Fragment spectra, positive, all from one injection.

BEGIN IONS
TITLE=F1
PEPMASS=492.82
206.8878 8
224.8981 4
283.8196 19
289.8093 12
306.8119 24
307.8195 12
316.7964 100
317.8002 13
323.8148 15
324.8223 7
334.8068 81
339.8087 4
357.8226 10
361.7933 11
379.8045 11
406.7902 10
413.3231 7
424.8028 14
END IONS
Reads as inorganic or metal-containing ion. Estimated probability 0.80. Retention 610 s.

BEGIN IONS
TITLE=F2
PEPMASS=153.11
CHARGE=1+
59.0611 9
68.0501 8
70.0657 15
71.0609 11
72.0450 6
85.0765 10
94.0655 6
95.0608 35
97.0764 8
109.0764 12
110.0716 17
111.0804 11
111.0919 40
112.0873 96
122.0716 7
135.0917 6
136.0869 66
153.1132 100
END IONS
Low-mass fragments fit 85.0765 C4H9N2+, 71.0609 C3H7N2+, 70.0657 C4H8N+, 59.0611 C2H7N2+. Commonly read as 70.0657 (proline immonium), though other structures fit. Retention 610 s.

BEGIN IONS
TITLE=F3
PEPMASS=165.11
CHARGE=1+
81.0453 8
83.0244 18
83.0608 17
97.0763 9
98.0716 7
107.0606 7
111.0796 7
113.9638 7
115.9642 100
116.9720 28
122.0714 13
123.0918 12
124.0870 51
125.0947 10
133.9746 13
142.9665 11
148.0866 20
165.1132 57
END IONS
Low-mass fragments fit 98.0716 C4H8N3+, 97.0763 C5H9N2+, 83.0608 C4H7N2+. Retention 610 s.

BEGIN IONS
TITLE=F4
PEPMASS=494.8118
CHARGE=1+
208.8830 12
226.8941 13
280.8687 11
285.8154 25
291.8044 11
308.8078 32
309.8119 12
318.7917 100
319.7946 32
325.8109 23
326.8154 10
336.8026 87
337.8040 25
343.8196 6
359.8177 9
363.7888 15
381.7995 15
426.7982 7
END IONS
Reads as inorganic or metal-containing ion. Estimated probability 0.80. Retention 611 s.

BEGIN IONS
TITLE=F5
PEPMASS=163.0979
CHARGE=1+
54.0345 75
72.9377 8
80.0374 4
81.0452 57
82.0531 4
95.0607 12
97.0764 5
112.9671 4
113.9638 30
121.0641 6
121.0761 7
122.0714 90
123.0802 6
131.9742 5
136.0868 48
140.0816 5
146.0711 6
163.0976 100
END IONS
Low-mass fragments fit 146.0711 C8H8N3+, 136.0868 C7H10N3+, 122.0714 C6H8N3+, 121.0761 C7H9N2+, 95.0607 C5H7N2+, 81.0452 C4H5N2+. Retention 611 s.

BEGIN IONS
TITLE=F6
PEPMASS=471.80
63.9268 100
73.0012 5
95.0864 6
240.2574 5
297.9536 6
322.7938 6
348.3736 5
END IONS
Reads as inorganic or metal-containing ion. Estimated probability 0.65. Retention 611 s.

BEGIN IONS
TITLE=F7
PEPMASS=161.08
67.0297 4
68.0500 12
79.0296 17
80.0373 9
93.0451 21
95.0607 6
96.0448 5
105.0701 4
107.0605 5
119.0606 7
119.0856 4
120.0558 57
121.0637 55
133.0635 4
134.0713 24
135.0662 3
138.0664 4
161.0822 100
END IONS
Low-mass fragments fit 107.0605 C6H7N2+, 96.0448 C5H6NO+, 95.0607 C5H7N2+, 93.0451 C5H5N2+, 79.0296 C4H3N2+, 68.0500 C4H6N+, 67.0297 C3H3N2+. Retention 611 s.

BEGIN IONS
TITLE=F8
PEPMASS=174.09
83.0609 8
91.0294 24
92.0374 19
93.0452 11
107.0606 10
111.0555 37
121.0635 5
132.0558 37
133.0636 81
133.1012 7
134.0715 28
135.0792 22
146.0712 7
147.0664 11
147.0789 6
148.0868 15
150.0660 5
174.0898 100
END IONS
Low-mass fragments fit 146.0712 C8H8N3+, 134.0715 C7H8N3+, 132.0558 C7H6N3+, 107.0606 C6H7N2+. Retention 612 s.

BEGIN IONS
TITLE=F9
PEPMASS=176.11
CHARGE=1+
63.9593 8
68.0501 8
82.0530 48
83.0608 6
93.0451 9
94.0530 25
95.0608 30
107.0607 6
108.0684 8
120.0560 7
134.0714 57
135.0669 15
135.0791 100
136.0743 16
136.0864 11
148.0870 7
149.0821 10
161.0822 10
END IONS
Unknown. Retention 612 s.

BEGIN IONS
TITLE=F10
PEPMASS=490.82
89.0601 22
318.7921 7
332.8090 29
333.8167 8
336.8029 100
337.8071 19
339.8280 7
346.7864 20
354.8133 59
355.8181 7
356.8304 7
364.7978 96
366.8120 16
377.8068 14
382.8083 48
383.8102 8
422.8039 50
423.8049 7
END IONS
Reads as inorganic or metal-containing ion. Estimated probability 0.80. Retention 612 s.

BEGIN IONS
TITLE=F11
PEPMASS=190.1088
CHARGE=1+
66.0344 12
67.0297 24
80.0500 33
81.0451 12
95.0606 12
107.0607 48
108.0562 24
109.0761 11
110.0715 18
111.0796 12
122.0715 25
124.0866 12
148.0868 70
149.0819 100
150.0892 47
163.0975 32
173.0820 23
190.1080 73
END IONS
Low-mass fragments fit 148.0868 C8H10N3+, 122.0715 C6H8N3+, 110.0715 C5H8N3+, 109.0761 C6H9N2+, 108.0562 C5H6N3+, 107.0607 C6H7N2+, 95.0606 C5H7N2+, 81.0451 C4H5N2+, 67.0297 C3H3N2+. Commonly read as 110.0715 (histidine immonium), though other structures fit. Retention 613 s.

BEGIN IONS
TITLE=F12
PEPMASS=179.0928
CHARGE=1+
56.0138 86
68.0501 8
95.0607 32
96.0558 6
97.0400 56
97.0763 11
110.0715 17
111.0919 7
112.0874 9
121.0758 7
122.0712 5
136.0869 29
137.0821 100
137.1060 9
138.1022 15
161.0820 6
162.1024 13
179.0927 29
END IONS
Low-mass fragments fit 137.0821 C6H9N4+, 136.0869 C7H10N3+, 122.0712 C6H8N3+, 121.0758 C7H9N2+, 112.0874 C5H10N3+, 111.0919 C6H11N2+, 110.0715 C5H8N3+, 97.0763 C5H9N2+, 97.0400 C4H5N2O+, 96.0558 C4H6N3+, 95.0607 C5H7N2+, 68.0501 C4H6N+. Commonly read as 110.0715 (histidine immonium), though other structures fit. Retention 613 s.

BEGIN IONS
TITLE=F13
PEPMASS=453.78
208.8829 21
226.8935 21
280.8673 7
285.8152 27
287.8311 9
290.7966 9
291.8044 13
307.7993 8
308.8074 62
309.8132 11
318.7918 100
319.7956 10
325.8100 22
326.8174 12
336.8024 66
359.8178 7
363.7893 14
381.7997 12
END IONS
Reads as inorganic or metal-containing ion. Estimated probability 0.80. Retention 613 s.

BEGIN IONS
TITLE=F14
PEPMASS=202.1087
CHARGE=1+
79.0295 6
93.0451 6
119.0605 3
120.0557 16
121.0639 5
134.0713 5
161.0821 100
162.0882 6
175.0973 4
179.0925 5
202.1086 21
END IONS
Low-mass fragments fit 120.0557 C6H6N3+, 93.0451 C5H5N2+, 79.0295 C4H3N2+. Retention 613 s.

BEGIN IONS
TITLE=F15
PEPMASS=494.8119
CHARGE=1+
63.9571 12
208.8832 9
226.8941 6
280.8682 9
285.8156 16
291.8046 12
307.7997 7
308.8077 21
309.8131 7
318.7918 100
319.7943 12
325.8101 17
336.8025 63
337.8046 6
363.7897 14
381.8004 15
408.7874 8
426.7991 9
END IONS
Reads as inorganic or metal-containing ion. Estimated probability 0.80. Retention 613 s.

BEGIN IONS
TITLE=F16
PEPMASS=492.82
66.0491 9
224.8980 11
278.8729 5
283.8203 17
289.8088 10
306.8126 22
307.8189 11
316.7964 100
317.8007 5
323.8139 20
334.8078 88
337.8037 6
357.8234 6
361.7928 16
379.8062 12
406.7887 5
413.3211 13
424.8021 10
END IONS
Reads as inorganic or metal-containing ion. Estimated probability 0.80. Retention 614 s.

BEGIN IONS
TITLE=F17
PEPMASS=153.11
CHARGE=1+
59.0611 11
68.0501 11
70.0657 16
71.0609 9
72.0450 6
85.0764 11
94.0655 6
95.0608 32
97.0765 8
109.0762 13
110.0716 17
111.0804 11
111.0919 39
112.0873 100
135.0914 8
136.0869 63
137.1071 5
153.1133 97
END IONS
Low-mass fragments fit 85.0764 C4H9N2+, 71.0609 C3H7N2+, 70.0657 C4H8N+, 59.0611 C2H7N2+. Commonly read as 70.0657 (proline immonium), though other structures fit. Retention 614 s.

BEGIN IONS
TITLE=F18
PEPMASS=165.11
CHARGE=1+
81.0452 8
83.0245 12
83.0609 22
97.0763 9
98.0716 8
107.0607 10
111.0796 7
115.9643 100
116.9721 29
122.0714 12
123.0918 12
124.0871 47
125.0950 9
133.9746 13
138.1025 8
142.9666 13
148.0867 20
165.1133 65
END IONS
Low-mass fragments fit 98.0716 C4H8N3+, 97.0763 C5H9N2+, 83.0609 C4H7N2+. Retention 614 s.

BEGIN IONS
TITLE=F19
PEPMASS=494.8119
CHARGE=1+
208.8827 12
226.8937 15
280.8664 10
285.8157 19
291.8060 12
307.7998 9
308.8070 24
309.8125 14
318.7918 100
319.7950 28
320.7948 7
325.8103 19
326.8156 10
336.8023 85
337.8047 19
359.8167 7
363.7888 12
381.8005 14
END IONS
Reads as inorganic or metal-containing ion. Estimated probability 0.80. Retention 614 s.

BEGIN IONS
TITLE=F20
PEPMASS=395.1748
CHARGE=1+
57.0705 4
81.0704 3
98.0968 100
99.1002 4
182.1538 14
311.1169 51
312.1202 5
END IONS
Low-mass fragments fit 98.0968 C6H12N+. Retention 614 s.

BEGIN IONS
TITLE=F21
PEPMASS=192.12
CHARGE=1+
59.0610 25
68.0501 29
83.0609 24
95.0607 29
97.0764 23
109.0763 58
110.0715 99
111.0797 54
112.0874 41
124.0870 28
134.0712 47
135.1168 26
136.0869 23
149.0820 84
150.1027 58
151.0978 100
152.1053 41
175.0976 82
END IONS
Unknown. Retention 614 s.

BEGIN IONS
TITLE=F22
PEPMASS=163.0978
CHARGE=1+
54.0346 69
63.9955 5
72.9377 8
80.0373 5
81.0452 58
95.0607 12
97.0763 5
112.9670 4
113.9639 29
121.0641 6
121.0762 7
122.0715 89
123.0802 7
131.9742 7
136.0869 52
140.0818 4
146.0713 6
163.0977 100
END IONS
Low-mass fragments fit 146.0713 C8H8N3+, 136.0869 C7H10N3+, 122.0715 C6H8N3+, 121.0762 C7H9N2+, 95.0607 C5H7N2+, 81.0452 C4H5N2+. Retention 614 s.

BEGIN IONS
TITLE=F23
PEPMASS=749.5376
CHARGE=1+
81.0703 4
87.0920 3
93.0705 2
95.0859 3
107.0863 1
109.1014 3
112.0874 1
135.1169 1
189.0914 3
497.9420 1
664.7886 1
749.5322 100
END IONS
Low-mass fragments fit 112.0874 C5H10N3+, 109.1014 C8H13+, 107.0863 C8H11+, 95.0859 C7H11+, 93.0705 C7H9+, 87.0920 C4H11N2+, 81.0703 C6H9+. Retention 615 s.

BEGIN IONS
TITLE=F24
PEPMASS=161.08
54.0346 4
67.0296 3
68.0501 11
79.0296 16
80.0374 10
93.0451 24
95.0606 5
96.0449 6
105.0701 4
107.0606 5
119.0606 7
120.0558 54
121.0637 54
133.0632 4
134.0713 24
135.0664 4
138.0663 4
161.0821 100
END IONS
Low-mass fragments fit 107.0606 C6H7N2+, 96.0449 C5H6NO+, 95.0606 C5H7N2+, 93.0451 C5H5N2+, 79.0296 C4H3N2+, 68.0501 C4H6N+, 67.0296 C3H3N2+. Retention 615 s.

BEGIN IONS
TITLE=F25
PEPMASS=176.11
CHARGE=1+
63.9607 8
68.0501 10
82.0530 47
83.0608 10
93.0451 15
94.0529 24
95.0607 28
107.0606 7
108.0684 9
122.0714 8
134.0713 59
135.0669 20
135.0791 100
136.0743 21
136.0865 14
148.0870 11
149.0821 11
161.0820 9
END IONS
No confident match or formula. Retention 616 s.

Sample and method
Organism or sample type: Euphorbiaceae
MS platform: Q-Exactive Plus
Preparation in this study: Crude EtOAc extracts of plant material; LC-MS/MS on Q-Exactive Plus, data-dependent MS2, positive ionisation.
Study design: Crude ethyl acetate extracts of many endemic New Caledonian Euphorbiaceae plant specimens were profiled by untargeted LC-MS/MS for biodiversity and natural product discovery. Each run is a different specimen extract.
Method: Q-Exactive Plus, ddMS2, positive mode
Material: plant crude extract
Setting: New Caledonia
Extract: ethyl acetate
Study: New Caledonian Euphorbiaceae part2
